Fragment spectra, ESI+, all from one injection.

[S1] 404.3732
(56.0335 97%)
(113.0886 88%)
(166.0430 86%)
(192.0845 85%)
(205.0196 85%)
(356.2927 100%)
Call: Tentative composition C23H50NO4+. This ion alone may not settle the call. Some main peaks are unassigned, so the spectrum may be mixed. Retention 365 s. Collision energy 21.

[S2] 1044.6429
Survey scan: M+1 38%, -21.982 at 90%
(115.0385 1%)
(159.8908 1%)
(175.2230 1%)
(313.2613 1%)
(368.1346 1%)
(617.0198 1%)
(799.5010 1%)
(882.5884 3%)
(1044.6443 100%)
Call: Tentatively CCCCCCCCCC=CCCC=CC(O)C(COC1OC(CO)C(OC2OC(CO)C(OC3OC(CO)C(O)C(O)C3O)C(O)C2O)C(O)C1O)NC(=O)CCCCCCCCCCCCCCC or a related isomer (C52H95NO18, [M+Na]+). Class: Sphingolipids. This ion alone may not settle the call. Retention 368 s. Collision energy 21.

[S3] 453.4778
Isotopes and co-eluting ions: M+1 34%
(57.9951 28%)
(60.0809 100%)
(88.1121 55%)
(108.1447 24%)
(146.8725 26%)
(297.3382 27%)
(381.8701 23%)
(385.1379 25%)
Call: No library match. Tentative formulas, best first: C29H61N2O+ 0.49. Retention 369 s. Collision energy 21.

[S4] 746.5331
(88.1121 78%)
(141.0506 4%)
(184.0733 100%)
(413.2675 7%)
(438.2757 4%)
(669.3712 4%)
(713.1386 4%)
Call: Probably PC 32:2;O, C40H76NO9P, as [M+H]+. Retention 374 s. Collision energy 21.

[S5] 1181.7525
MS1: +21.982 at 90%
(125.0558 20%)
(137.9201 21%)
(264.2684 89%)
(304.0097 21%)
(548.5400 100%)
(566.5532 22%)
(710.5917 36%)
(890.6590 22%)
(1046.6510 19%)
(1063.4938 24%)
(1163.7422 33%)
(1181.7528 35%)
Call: Tentative composition C59H109N2O21+. Retention 379 s. Collision energy 21.

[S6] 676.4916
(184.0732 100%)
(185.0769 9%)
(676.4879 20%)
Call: C36H71NO8P+; most likely C36H70NO8P as [M+H]+. No structure assigned. The spectrum may be mixed. Retention 379 s. Collision energy 21.

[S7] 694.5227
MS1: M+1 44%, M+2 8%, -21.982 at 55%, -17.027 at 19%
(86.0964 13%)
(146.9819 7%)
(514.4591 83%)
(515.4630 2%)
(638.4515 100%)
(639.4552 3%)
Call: The ion is C38H73NNaO8+. Some main peaks are unassigned, so the spectrum may be mixed. Retention 382 s. Collision energy 21.

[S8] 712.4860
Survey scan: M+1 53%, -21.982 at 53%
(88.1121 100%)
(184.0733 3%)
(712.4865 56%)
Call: Tentatively the lipid PC 29:1 (C37H72NO8P, [M+Na]+). This ion alone may not settle the call. Retention 384 s. Collision energy 21.

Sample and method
Organism: Homo sapiens; human cytomegalovirus
Instrument: Thermo Orbitrap Exploris 240
Study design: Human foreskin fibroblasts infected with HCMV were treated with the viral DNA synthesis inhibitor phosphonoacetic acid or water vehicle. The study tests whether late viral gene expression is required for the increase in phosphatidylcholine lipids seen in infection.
Sample: material: cultured primary fibroblast cells; time: 72 hours post infection; treatment: HCMV infection with vehicle (water); method: positive mode, reversed phase C18; strain: primary human foreskin fibroblasts (HFF)
Title: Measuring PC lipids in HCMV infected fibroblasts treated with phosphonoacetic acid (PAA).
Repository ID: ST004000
